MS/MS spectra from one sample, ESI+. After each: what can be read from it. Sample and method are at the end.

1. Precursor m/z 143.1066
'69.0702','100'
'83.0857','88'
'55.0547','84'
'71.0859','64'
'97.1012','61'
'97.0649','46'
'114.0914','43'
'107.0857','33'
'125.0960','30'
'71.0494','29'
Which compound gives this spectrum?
Ion C8H15O2+, likely [M+H]+ of C8H14O2; structure open. Estimated probability 0.81. Eluted at 26 s.
Peaks: m/z 55.0547 C4H7+ loss of C4H8O2; m/z 69.0702 C5H9+ loss of C3H6O2; m/z 71.0494 C4H7O+ loss of C4H8O; m/z 71.0859 C5H11+ loss of C3H4O2; m/z 83.0857 C6H11+ loss of C2H4O2; m/z 97.0649 C6H9O+ loss of C2H6O; m/z 97.1012 C7H13+ loss of CH2O2; m/z 107.0857 C8H11+ loss of 2 H2O; m/z 125.0960 C8H13O+ loss of H2O
Structure candidates for C8H14O2 [M+H]+, most likely first: CCCC1CCCC(=O)O1 (10%); none of these (90%)

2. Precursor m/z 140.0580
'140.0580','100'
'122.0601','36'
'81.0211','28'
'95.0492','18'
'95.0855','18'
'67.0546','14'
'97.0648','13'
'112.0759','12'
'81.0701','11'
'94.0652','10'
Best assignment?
Fragments with one fitting formula: 94.0652 C6H8N+, 67.0546 C5H7+. Eluted at 27 s.

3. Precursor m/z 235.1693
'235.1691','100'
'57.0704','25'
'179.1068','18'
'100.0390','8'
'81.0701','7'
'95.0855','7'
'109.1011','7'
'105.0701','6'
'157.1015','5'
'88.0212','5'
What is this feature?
[M+H]+ of C15H22O2; probably 3,5-Ditert-butyl-4-hydroxybenzaldehyde, CC(C)(C)c1cc(C=O)cc(C(C)(C)C)c1O or a near isomer. Estimated probability 0.78. Eluted at 30 s.
Peaks: m/z 57.0704 C4H9+; m/z 81.0701 C6H9+; m/z 95.0855 C7H11+; m/z 105.0701 C8H9+; m/z 109.1011 C8H13+; m/z 157.1015 C12H13+ loss of C3H10O2; m/z 179.1068 C11H15O2+ loss of C4H8; m/z 235.1691 C15H23O2+ (precursor)
Structure candidates for C15H22O2 [M+H]+, most likely first: 3,5-Ditert-butyl-4-hydroxybenzaldehyde, CC(C)(C)c1cc(C=O)cc(C(C)(C)C)c1O (48%); 3,5-Di-tert-butylsalicylaldehyde, CC(C)(C)c1cc(C=O)c(O)c(C(C)(C)C)c1 (9%); none of these (43%)

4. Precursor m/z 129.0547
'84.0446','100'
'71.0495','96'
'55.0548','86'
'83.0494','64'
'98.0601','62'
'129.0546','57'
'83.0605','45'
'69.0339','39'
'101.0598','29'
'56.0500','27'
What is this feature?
Mass differences fit CO to 101.0598, CH2O2 to 83.0494, C2H4O2 to 69.0339, C2H2O3 to 55.0548. Fragments with one fitting formula: 84.0446 C4H6NO+, 83.0605 C4H7N2+, 83.0494 C5H7O+, 71.0495 C4H7O+, 69.0339 C4H5O+, 56.0500 C3H6N+, 55.0548 C4H7+. Often a marker: 84.0446 (glutamate or glutamine fragment); isomers are possible. Eluted at 38 s.

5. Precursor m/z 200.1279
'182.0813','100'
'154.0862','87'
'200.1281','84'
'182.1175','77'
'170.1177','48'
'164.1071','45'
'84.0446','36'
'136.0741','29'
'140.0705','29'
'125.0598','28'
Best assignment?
The ion is C10H18NO3+. Estimated probability 0.99. Eluted at 40 s.
Peaks: m/z 84.0446 C4H6NO+; m/z 125.0598 C7H9O2+ loss of C3H9NO; m/z 140.0705 C7H10NO2+ loss of C3H8O; m/z 154.0862 C8H12NO2+ loss of C2H6O; m/z 164.1071 C10H14NO+ loss of 2 H2O; m/z 170.1177 C9H16NO2+ loss of CH2O; m/z 182.1175 C10H16NO2+ loss of H2O; m/z 200.1281 C10H18NO3+ (precursor)

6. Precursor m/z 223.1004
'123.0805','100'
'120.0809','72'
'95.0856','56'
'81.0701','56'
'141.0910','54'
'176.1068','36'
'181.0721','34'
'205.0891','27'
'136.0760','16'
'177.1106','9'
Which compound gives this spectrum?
Mass differences fit H2O to 205.0891. Fragments with one fitting formula: 120.0809 C8H10N+, 95.0856 C7H11+, 81.0701 C6H9+. Often a marker: 120.0809 (phenylalanine immonium); isomers are possible. Eluted at 40 s.

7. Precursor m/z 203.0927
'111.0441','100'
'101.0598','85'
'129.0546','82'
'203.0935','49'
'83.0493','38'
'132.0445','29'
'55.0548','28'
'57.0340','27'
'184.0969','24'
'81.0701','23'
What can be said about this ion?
Mass differences fit C6H10O4 to 57.0340. Fragments with one fitting formula: 83.0493 C5H7O+, 81.0701 C6H9+, 57.0340 C3H5O+, 55.0548 C4H7+. Eluted at 41 s.

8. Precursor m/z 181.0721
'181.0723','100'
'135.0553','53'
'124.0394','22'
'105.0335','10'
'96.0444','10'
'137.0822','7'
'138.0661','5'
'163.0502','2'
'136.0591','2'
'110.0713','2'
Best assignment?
The ion is C7H9N4O2+. Eluted at 44 s.

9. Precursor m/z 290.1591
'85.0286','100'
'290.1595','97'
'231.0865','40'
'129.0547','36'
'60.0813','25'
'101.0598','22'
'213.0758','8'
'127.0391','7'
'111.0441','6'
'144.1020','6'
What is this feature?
Tentatively the lipid CAR 6:1;O2 (C13H23NO6, [M+H]+). Estimated probability 0.74. Eluted at 45 s.
Peaks: m/z 60.0813 C3H10N+; m/z 85.0286 C4H5O2+; m/z 101.0598 C5H9O2+; m/z 111.0441 C6H7O2+; m/z 127.0391 C6H7O3+; m/z 129.0547 C6H9O3+; m/z 144.1020 C7H14NO2+; m/z 213.0758 C10H13O5+ loss of C3H11NO; m/z 231.0865 C10H15O6+ loss of C3H9N; m/z 290.1595 C13H24NO6+ (precursor)

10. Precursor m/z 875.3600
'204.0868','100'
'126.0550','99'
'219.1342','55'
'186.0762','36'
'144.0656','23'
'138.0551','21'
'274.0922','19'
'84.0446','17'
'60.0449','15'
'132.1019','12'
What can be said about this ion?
Tentative composition C34H59N4O22+. Estimated probability 0.68. Eluted at 47 s.
Peaks: m/z 60.0449 C2H6NO+; m/z 84.0446 C4H6NO+; m/z 126.0550 C6H8NO2+; m/z 132.1019 C6H14NO2+; m/z 138.0551 C7H8NO2+; m/z 144.0656 C6H10NO3+; m/z 186.0762 C8H12NO4+; m/z 204.0868 C8H14NO5+; m/z 219.1342 C9H19N2O4+; m/z 274.0922 C11H16NO7+

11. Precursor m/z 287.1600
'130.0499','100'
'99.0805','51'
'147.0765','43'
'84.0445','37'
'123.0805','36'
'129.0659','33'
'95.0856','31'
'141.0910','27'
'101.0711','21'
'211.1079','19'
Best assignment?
Ion C13H23N2O5+, likely [M+H]+ of C13H22N2O5; structure open. Likely class: Carboxylic acids and derivatives. Estimated probability 0.80. Eluted at 48 s.
Peaks: m/z 84.0445 C4H6NO+; m/z 95.0856 C7H11+; m/z 99.0805 C6H11O+; m/z 101.0711 C4H9N2O+; m/z 123.0805 C8H11O+; m/z 129.0659 C5H9N2O2+; m/z 130.0499 C5H8NO3+; m/z 141.0910 C8H13O2+; m/z 147.0765 C5H11N2O3+; m/z 211.1079 C10H15N2O3+ loss of C3H8O2

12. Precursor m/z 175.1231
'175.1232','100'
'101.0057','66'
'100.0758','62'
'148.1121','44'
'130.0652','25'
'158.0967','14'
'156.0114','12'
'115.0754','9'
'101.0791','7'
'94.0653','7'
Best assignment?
The ion is C11H15N2+. This scan alone may not settle the call. Eluted at 51 s.

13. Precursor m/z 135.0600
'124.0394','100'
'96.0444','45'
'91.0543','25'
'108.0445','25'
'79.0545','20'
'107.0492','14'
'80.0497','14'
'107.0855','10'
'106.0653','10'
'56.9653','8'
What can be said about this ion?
No annotation. Eluted at 55 s.

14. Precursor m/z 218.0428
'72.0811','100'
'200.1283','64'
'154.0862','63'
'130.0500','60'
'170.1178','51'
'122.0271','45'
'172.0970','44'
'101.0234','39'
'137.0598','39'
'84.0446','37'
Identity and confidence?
Fragments with one fitting formula: 130.0500 C5H8NO3+, 101.0234 C4H5O3+, 84.0446 C4H6NO+. Often a marker: 84.0446 (glutamate or glutamine fragment); isomers are possible. Eluted at 57 s.

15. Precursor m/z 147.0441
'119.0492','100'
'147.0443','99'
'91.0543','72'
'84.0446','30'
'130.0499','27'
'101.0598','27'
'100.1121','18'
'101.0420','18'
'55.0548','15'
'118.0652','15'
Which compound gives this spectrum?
Mass differences fit CO to 119.0492. Fragments with one fitting formula: 91.0543 C7H7+, 84.0446 C4H6NO+, 55.0548 C4H7+. Often a marker: 91.0543 (benzyl or tropylium), 84.0446 (glutamate or glutamine fragment); isomers are possible. Eluted at 58 s.

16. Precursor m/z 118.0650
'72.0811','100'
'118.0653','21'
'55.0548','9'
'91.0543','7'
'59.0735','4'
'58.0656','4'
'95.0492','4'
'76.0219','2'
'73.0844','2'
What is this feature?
The ion is C8H8N+. Much of the strong signal is not assigned to this ion. Eluted at 60 s.

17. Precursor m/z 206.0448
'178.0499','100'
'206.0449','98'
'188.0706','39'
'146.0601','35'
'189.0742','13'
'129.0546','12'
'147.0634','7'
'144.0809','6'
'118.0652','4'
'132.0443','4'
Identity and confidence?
Likely xanthurenic acid, O=C(O)c1cc(O)c2cccc(O)c2n1 (C10H7NO4, [M+H]+). Likely class: Quinolines and derivatives. Estimated probability 0.75. Eluted at 61 s.
Peaks: m/z 118.0652 C8H8N+ loss of C2O4; m/z 178.0499 C9H8NO3+ loss of CO; m/z 206.0449 C10H8NO4+ (precursor)
Structure candidates for C10H7NO4 [M+H]+, most likely first: xanthurenic acid, O=C(O)c1cc(O)c2cccc(O)c2n1 (75%); none of these (25%)

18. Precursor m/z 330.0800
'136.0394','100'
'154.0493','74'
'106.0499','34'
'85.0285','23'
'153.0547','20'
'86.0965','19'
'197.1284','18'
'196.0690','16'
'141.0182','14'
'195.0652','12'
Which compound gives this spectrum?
Tentative composition C13H16NO9+. Estimated probability 0.79. Eluted at 61 s.
Peaks: m/z 85.0285 C4H5O2+; m/z 86.0965 C5H12N+; m/z 106.0499 C3H8NO3+; m/z 136.0394 C7H6NO2+; m/z 141.0182 C6H5O4+; m/z 153.0547 C8H9O3+; m/z 154.0493 C7H8NO3+; m/z 195.0652 C10H11O4+

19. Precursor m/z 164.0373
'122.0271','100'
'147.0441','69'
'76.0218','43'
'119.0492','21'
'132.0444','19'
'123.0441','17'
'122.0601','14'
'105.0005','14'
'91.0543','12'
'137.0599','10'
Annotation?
Tentatively N-acetyl-l-cysteine, CC(=O)NC(CS)C(=O)O or a related isomer (C5H9NO3S, [M+H]+). Likely class: Carboxylic acids and derivatives. Estimated probability 0.69. Eluted at 64 s.
Peaks: m/z 76.0218 C2H6NS+ loss of C3H4O3; m/z 105.0005 C3H5O2S+ loss of C2H5NO; m/z 122.0271 C3H8NO2S+ loss of C2H2O
Structure candidates for C5H9NO3S [M+H]+, most likely first: N-acetyl-l-cysteine, CC(=O)NC(CS)C(=O)O (41%); none of these (59%)

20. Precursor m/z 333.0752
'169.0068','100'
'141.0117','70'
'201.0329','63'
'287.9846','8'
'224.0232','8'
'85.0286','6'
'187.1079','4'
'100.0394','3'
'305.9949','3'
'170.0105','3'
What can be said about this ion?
Likely COC(=O)Cc1cn(C2OC(CO)C(O)C2O)c(=S)[nH]c1=O (C12H16N2O7S, [M+H]+). Likely class: Pyrimidine nucleosides. Estimated probability 0.74. Eluted at 65 s.
Peaks: m/z 85.0286 C4H5O2+; m/z 141.0117 C5H5N2OS+; m/z 169.0068 C6H5N2O2S+; m/z 201.0329 C7H9N2O3S+ from *n1cc(CC(=O)OC)c(=O)[nH]c1=S; m/z 224.0232 C6H10NO6S+
Structure candidates, most likely first: COC(=O)Cc1cn(C2OC(CO)C(O)C2O)c(=S)[nH]c1=O as [M+H]+ (74%); COC(=O)CSc1[nH]c(=O)cc[n+]1C1OC(CO)C(O)C1O as [M+H]+ (4%); none of these (22%)

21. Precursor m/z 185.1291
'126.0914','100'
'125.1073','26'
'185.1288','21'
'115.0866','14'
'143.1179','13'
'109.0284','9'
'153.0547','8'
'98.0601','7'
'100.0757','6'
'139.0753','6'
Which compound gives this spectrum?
Ion C9H17N2O2+, likely [M+H]+ of C9H16N2O2; structure open. Estimated probability 0.79. Eluted at 67 s.
Peaks: m/z 98.0601 C5H8NO+ loss of C4H9NO; m/z 100.0757 C5H10NO+ loss of C4H7NO; m/z 115.0866 C5H11N2O+ loss of C4H6O; m/z 125.1073 C7H13N2+ loss of C2H4O2; m/z 126.0914 C7H12NO+ loss of C2H5NO; m/z 139.0753 C8H11O2+ loss of CH6N2; m/z 143.1179 C7H15N2O+ loss of C2H2O; m/z 185.1288 C9H17N2O2+ (precursor)
Structure candidates for C9H16N2O2 [M+H]+, most likely first: N-[3-(2-oxopyrrolidin-1-yl)propyl]acetamide, CC(=O)NCCCN1CCCC1=O (35%); none of these (65%)

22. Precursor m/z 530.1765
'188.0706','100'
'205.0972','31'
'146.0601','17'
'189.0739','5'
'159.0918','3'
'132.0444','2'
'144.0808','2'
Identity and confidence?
Formula candidates: C25H28N3O10+ (score 0.08, explains 96%). Eluted at 67 s.

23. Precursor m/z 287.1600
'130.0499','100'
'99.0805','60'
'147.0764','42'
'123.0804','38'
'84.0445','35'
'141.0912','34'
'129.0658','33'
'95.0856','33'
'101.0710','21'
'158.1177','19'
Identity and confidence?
Ion C13H23N2O5+, likely [M+H]+ of C13H22N2O5; structure open. Likely class: Carboxylic acids and derivatives. Estimated probability 0.82. Eluted at 68 s.
Peaks: m/z 84.0445 C4H6NO+; m/z 95.0856 C7H11+; m/z 99.0805 C6H11O+; m/z 101.0710 C4H9N2O+; m/z 123.0804 C8H11O+; m/z 129.0658 C5H9N2O2+; m/z 130.0499 C5H8NO3+; m/z 141.0912 C8H13O2+; m/z 147.0764 C5H11N2O3+; m/z 158.1177 C8H16NO2+

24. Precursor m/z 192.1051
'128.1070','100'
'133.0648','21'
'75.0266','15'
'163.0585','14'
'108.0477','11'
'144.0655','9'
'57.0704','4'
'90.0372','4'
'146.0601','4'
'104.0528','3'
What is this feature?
Tentative composition C8H18NO2S+. Estimated probability 0.71. Eluted at 70 s.
Peaks: m/z 57.0704 C4H9+; m/z 75.0266 C3H7S+; m/z 90.0372 C3H8NS+; m/z 108.0477 C3H10NOS+ loss of C5H8O; m/z 128.1070 C7H14NO+ loss of CH4OS

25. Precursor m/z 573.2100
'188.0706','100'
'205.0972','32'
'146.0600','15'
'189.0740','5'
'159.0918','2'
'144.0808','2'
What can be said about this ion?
Formula candidates: C25H37N2O11S+ (score 0.09, explains 100%). Eluted at 71 s.

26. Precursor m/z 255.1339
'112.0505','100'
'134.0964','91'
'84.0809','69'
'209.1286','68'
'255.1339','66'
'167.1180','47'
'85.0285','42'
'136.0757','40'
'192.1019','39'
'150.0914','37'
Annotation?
Tentative composition C12H19N2O4+. Likely class: Carboxylic acids and derivatives. Estimated probability 0.77. Eluted at 71 s.
Peaks: m/z 84.0809 C5H10N+; m/z 85.0285 C4H5O2+; m/z 134.0964 C9H12N+; m/z 136.0757 C8H10NO+; m/z 150.0914 C9H12NO+; m/z 167.1180 C9H15N2O+ loss of C3H4O3; m/z 192.1019 C11H14NO2+ loss of CH5NO2; m/z 209.1286 C11H17N2O2+ loss of CH2O2; m/z 255.1339 C12H19N2O4+ (precursor)
Structure candidates for C12H18N2O4 [M+H]+, most likely first: 2-acetamido-6-(5-oxo-2H-pyrrol-1-yl)hexanoic acid, CC(=O)NC(CCCCN1CC=CC1=O)C(=O)O (8%); pyrraline, NC(CCCCn1c(C=O)ccc1CO)C(=O)O (4%); CC#CC(=O)NCCCCC(NC(C)=O)C(=O)O (in silico) (4%); none of these (84%)

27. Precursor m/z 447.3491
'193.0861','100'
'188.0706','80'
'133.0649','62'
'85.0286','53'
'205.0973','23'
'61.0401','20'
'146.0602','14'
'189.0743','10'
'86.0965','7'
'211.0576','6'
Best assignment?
Tentative composition C28H47O4+. This scan alone may not settle the call. Estimated probability 0.53. Eluted at 73 s.
Peaks: m/z 85.0286 C4H5O2+; m/z 133.0649 C9H9O+; m/z 193.0861 C11H13O3+

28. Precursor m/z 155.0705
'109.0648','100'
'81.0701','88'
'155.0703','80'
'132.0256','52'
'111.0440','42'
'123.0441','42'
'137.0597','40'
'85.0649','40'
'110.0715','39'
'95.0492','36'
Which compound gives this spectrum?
Mass differences fit H2O to 137.0597, CH4O to 123.0441, CH2O2 to 109.0648, C2H2O3 to 81.0701. Fragments with one fitting formula: 85.0649 C5H9O+, 81.0701 C6H9+. Eluted at 73 s.

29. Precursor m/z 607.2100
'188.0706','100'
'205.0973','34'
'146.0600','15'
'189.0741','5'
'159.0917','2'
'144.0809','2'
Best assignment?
Formula candidates: C23H35N4O15+ (score 0.20, explains 100%). Eluted at 74 s.

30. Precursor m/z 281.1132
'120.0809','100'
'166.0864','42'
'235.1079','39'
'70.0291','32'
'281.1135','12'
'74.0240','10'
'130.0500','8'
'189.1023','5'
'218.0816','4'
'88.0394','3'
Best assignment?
Tentatively beta-aspartyl-phenylalanine, NC(CC(=O)NC(Cc1ccccc1)C(=O)O)C(=O)O (C13H16N2O5, [M+H]+). Estimated probability 0.62. Eluted at 78 s.
Peaks: m/z 70.0291 C3H4NO+; m/z 74.0240 C2H4NO2+; m/z 120.0809 C8H10N+; m/z 130.0500 C5H8NO3+; m/z 166.0864 C9H12NO2+; m/z 189.1023 C11H13N2O+ loss of C2H4O4; m/z 235.1079 C12H15N2O3+ loss of CH2O2; m/z 281.1135 C13H17N2O5+ (precursor)
Structure candidates for C13H16N2O5 [M+H]+, most likely first: beta-aspartyl-phenylalanine, NC(CC(=O)NC(Cc1ccccc1)C(=O)O)C(=O)O (62%); Asp-Phe, NC(CC(=O)O)C(=O)NC(Cc1ccccc1)C(=O)O (5%); none of these (33%)

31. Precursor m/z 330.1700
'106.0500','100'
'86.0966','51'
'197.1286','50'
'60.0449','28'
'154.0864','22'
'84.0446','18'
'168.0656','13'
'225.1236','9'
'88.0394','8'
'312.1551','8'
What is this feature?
Fragments with one fitting formula: 154.0864 C8H12NO2+, 106.0500 C3H8NO3+, 88.0394 C3H6NO2+, 86.0966 C5H12N+, 84.0446 C4H6NO+, 60.0449 C2H6NO+. Often a marker: 86.0966 (leucine or isoleucine immonium), 84.0446 (glutamate or glutamine fragment); isomers are possible. Eluted at 79 s.

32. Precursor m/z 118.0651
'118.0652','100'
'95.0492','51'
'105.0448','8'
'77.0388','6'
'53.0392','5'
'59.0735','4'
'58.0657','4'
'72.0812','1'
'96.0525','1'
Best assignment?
Tentative composition C8H8N+. Eluted at 81 s.

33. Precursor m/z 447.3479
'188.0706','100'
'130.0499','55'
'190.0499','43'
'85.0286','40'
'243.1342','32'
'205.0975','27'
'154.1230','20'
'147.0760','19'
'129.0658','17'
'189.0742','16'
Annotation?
Fragments with one fitting formula: 154.1230 C9H16NO+, 147.0760 C5H11N2O3+, 130.0499 C5H8NO3+, 129.0658 C5H9N2O2+, 85.0286 C4H5O2+. Eluted at 85 s.

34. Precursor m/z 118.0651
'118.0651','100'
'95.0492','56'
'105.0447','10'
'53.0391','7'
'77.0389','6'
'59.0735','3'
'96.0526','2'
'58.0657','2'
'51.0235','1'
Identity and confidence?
Tentative composition C8H8N+. Eluted at 92 s.

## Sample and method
Organism or sample type: Homo sapiens
Instrument: Q Exactive
This injection: extract: methanol; method: C18 positive ESI, Q Exactive; clinical group: healthy; material: urine
Dataset: Amerindians UrbanizationGradient
Repository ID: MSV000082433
